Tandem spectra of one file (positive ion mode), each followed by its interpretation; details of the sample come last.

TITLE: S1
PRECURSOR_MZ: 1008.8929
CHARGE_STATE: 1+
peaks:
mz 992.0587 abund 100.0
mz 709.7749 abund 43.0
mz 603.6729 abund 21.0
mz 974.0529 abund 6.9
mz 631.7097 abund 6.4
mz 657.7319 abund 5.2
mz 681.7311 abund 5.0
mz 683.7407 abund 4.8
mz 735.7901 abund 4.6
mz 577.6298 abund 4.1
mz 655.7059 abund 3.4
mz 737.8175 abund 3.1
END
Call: Tentative composition C65H118NO6+. Some main peaks are unassigned, so the spectrum may be mixed. Retention 29.0 min.

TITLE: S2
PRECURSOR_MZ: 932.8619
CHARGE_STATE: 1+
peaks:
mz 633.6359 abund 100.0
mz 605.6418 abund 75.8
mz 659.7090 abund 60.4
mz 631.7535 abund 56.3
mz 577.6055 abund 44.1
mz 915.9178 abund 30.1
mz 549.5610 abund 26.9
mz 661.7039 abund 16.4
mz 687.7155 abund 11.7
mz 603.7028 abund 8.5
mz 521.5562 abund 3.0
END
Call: Tentative composition C59H114NO6+. Retention 29.3 min.

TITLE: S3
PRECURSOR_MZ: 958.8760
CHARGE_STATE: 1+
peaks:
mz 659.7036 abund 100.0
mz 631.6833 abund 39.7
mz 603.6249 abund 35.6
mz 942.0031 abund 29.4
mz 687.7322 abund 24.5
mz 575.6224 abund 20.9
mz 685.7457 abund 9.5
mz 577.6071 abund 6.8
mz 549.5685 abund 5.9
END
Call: Tentative composition C61H116NO6+. Retention 29.3 min.

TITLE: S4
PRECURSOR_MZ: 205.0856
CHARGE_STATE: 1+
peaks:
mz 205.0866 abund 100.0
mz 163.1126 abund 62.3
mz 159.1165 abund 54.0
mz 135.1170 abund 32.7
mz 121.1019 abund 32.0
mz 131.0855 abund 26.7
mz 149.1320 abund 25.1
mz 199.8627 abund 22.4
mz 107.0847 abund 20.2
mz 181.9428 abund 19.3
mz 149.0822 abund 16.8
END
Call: Tentative composition C12H13O3+. This scan alone may not settle the call. Retention 29.2 min.

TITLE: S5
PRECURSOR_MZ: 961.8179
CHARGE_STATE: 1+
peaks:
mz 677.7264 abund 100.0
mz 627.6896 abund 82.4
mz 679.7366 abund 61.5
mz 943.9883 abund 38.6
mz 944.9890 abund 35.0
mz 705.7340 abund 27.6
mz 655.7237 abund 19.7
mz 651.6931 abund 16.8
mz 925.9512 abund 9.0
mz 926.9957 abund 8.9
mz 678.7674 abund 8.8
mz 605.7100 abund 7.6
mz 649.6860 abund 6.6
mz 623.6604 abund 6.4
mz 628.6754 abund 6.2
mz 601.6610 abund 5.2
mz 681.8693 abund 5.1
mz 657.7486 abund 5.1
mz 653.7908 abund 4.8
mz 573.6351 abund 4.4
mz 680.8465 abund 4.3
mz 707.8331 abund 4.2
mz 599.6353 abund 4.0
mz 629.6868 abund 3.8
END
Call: Composition C61H110NaO6+; not identified further. This scan alone may not settle the call. Retention 29.1 min.

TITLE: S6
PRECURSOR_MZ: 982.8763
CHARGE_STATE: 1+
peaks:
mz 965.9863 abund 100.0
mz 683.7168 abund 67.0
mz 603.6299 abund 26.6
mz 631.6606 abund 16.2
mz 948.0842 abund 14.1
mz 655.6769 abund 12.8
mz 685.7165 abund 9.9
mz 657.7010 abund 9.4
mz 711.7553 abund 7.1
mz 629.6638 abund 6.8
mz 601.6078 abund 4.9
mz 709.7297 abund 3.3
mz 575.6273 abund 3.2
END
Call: Tentative composition C63H116NO6+. Retention 28.9 min.

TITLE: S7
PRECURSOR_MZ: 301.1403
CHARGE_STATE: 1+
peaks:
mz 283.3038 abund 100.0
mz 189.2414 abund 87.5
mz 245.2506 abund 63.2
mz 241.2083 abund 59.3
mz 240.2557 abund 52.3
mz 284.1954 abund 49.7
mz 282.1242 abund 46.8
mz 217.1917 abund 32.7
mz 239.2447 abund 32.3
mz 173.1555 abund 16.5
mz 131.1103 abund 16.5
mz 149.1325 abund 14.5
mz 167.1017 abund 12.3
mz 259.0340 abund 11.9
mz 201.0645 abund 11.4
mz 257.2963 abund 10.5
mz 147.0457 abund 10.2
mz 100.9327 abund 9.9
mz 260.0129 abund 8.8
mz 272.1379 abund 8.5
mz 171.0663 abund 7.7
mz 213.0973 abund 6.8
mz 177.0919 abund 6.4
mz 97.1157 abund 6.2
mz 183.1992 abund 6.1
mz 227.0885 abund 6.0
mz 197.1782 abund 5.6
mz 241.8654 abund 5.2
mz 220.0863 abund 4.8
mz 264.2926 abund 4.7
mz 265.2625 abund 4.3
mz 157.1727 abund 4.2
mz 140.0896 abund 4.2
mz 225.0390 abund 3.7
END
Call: Composition C16H22NaO4+; not identified further. This ion alone may not settle the call. Some main peaks are unassigned, so the spectrum may be mixed. Retention 29.2 min.

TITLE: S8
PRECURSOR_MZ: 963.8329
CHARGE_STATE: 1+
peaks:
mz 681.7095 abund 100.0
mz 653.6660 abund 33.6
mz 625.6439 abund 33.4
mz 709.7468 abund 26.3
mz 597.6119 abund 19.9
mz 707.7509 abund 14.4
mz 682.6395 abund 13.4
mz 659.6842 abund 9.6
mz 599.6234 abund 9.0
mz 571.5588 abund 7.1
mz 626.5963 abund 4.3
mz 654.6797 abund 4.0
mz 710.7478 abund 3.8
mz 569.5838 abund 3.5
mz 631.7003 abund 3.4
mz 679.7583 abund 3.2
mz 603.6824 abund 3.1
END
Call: Tentative composition C61H112NaO6+. This scan alone may not settle the call. Retention 29.3 min.

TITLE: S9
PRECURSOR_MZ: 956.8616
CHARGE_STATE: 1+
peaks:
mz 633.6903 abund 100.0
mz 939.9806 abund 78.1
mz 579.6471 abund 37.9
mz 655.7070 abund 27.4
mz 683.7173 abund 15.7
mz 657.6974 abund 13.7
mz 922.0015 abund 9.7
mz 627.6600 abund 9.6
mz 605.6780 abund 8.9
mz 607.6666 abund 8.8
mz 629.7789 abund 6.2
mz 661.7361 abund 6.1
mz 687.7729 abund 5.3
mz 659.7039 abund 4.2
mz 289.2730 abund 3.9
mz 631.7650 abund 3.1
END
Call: Ion C61H114NO6+, likely [M+NH4]+ of C61H110O6; structure open. Retention 29.3 min.

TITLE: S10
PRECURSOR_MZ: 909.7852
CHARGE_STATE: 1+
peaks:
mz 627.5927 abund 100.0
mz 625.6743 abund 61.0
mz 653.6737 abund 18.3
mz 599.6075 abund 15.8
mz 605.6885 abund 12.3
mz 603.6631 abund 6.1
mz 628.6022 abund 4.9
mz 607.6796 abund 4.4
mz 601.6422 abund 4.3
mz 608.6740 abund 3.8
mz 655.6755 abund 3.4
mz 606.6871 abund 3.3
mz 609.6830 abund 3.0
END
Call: Composition C57H106NaO6+; not identified further. This scan alone may not settle the call. Retention 28.9 min.

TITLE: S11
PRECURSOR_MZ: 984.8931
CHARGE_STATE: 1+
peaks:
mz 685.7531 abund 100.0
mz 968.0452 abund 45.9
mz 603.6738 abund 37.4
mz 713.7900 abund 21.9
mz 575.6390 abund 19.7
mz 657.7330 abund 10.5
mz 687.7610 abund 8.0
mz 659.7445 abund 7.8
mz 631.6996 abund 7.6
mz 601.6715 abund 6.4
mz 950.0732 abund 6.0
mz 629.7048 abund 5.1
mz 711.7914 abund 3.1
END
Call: Tentative composition C63H118NO6+. Retention 29.4 min.

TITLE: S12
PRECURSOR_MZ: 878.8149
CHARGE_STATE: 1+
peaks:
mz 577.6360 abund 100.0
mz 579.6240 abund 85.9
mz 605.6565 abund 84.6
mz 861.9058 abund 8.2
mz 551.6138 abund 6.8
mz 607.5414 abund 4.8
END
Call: Composition C55H108NO6+; not identified further. This scan alone may not settle the call. Retention 28.9 min.

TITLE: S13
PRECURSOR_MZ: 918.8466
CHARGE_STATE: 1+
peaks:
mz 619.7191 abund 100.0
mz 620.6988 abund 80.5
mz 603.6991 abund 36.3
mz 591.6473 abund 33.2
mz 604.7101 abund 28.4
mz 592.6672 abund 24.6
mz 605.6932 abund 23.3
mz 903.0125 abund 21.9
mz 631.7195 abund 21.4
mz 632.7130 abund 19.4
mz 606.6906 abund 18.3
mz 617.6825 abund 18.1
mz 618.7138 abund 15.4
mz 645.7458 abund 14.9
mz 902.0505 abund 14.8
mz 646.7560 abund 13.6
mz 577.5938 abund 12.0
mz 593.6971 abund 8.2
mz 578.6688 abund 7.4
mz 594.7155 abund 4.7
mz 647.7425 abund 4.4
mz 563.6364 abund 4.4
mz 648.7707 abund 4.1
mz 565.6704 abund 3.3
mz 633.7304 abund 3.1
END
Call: Tentative composition C58H112NO6+. Retention 29.0 min.

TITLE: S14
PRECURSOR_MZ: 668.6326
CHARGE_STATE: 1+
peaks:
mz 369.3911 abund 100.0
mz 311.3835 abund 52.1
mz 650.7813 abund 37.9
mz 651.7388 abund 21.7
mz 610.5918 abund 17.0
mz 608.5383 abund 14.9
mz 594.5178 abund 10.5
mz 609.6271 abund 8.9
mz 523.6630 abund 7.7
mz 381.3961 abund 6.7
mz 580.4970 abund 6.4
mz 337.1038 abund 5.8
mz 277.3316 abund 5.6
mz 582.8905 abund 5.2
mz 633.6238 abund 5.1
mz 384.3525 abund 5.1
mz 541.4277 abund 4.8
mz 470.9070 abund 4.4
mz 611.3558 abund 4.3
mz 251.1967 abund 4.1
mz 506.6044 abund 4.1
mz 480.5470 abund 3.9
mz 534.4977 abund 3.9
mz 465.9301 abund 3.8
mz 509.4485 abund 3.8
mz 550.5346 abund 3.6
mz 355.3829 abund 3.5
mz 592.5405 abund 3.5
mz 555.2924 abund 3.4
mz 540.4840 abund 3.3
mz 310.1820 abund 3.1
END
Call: Tentative composition C45H82NO2+. This scan alone may not settle the call. Some main peaks are unassigned, so the spectrum may be mixed. Retention 29.3 min.

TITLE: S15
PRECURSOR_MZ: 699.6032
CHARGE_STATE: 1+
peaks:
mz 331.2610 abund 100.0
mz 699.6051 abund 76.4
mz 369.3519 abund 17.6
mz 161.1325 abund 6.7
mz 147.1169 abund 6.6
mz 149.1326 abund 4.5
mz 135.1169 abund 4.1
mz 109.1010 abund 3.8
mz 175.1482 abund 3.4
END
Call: Likely the lipid CE 20:2 (C47H80O2, [M+Na]+). Estimated probability 0.71. Retention 29.4 min.
Peaks:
  135.1169 C10H15+
  147.1169 C11H15+
  149.1326 C11H17+
  161.1325 C12H17+
  331.2610 C20H36NaO2+
  369.3519 C27H45+
  699.6051 C47H80NaO2+ precursor

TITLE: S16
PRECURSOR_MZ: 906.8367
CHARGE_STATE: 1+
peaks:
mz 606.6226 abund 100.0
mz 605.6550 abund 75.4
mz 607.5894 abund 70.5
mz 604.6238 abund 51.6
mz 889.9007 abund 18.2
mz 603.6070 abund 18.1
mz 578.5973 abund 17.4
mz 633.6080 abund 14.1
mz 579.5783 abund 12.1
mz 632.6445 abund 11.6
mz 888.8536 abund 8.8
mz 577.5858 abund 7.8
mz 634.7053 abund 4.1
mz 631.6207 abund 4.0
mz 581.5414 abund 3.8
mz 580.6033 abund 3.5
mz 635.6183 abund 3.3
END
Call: Tentative composition C57H110NO6+. The selected precursor is its M+2 isotope peak. Retention 28.9 min.

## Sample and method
Organism: Homo sapiens
MS platform: LTQ Orbitrap Velos
Sample metadata: extract: chloroform/methanol lipid phase (MPLEx); material: hepatocarcinoma cell line cells; method: lipidomics LC-MS/MS positive mode, LTQ Orbitrap Velos; treatment: Ebola virus infection; time: 72 h
Title: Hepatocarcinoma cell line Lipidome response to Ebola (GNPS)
Keywords: omics, lipidomics, Ebola
Accession: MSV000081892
